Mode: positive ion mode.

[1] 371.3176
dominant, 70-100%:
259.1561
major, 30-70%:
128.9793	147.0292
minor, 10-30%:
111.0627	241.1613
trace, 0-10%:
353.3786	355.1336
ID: The ion is C22H43O4+. A better scan would help confirm this. Some main peaks are unassigned, so the spectrum may be mixed. tR 12.1 min.

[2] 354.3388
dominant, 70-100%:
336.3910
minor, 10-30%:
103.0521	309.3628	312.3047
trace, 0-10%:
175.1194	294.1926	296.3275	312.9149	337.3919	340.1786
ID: Ion formula probably C22H44NO2+. Some main peaks are unassigned, so the spectrum may be mixed. tR 12.2 min.

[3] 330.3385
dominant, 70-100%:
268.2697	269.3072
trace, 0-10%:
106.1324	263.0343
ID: Ion formula probably C20H44NO2+. A better scan would help confirm this. Some main peaks are unassigned, so the spectrum may be mixed. tR 12.3 min.

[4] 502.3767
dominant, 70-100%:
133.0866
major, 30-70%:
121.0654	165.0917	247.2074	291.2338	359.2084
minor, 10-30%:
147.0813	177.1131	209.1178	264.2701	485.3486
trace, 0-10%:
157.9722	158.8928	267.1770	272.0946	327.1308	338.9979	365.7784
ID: Tentatively CCCCCCCCCc1ccc(OCCOCCOCCOCCOCCOCCO)cc1 or a related isomer (C27H48O7, [M+NH4]+). Class: Benzene and substituted derivatives. Confidence 0.51. tR 12.2 min.
Assigned peaks: 121.0654 = C8H9O+ | 147.0813 = C10H11O+ | 165.0917 = C10H13O2+ | 209.1178 = C12H17O3+ | 247.2074 = C17H27O+ | 264.2701 = C18H34N+ | 359.2084 = C18H31O7+ | 485.3486 = C27H49O7+
Chance of each structure for C27H48O7 [M+NH4]+: CCCCCCCCCc1ccc(OCCOCCOCCOCCOCCOCCO)cc1 37% | CCCCCCC(C)(C)c1ccc(OCCOCCOCCOCCOCCOCCO)cc1 29% | CCC(C)CCC(CC)c1ccc(OCCOCCOCCOCCOCCOCCO)cc1 4% | none of these 30%

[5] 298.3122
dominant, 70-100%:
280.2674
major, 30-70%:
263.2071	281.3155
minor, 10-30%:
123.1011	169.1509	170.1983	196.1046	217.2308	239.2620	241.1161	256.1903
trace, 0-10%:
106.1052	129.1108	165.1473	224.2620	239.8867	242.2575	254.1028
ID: Ion formula probably C19H40NO+. Some main peaks are unassigned, so the spectrum may be mixed. tR 12.4 min.

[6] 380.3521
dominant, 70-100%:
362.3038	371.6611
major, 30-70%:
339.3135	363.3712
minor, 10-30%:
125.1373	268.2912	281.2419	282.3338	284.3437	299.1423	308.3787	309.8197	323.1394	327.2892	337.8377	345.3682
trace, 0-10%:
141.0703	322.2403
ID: The ion is C22H47NNaO2+. This ion alone may not settle the call. Some main peaks are unassigned, so the spectrum may be mixed. tR 12.3 min.

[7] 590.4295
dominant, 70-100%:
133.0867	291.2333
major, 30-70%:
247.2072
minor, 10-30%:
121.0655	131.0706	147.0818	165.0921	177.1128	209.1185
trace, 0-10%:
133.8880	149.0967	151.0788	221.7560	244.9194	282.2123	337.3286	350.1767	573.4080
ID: Tentatively CCCCCCCCCc1ccc(OCCOCCOCCOCCOCCOCCOCCOCCO)cc1 or a related isomer (C31H56O9, [M+NH4]+). Confidence 0.52. tR 12.2 min.
Assigned peaks: 121.0655 = C8H9O+ | 131.0706 = C6H11O3+ | 147.0818 = C10H11O+ | 149.0967 = C10H13O+ | 165.0921 = C10H13O2+ | 209.1185 = C12H17O3+ | 247.2072 = C17H27O+ | 291.2333 = C19H31O2+
Chance of each structure for C31H56O9 [M+NH4]+: CCCCCCCCCc1ccc(OCCOCCOCCOCCOCCOCCOCCOCCO)cc1 33% | CCC(C)CCC(CC)c1ccc(OCCOCCOCCOCCOCCOCCOCCOCCO)cc1 4% | CCCCCCC(C)(C)c1ccc(OCCOCCOCCOCCOCCOCCOCCOCCO)cc1 4% | CCCCC(CCCC)c1ccc(OCCOCCOCCOCCOCCOCCOCCOCCO)cc1 3% | none of these 56%

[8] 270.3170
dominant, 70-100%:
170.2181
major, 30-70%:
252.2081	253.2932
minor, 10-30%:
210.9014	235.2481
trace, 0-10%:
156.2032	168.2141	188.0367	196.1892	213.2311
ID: The ion is C18H40N+. Some main peaks are unassigned, so the spectrum may be mixed. tR 12.2 min.

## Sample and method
Species: Homo sapiens
Acquired on: LTQ Orbitrap Velos
Run details: treatment: viral protein N plasmid; strain: HEK293T; material: cells; time: 48 h
Title: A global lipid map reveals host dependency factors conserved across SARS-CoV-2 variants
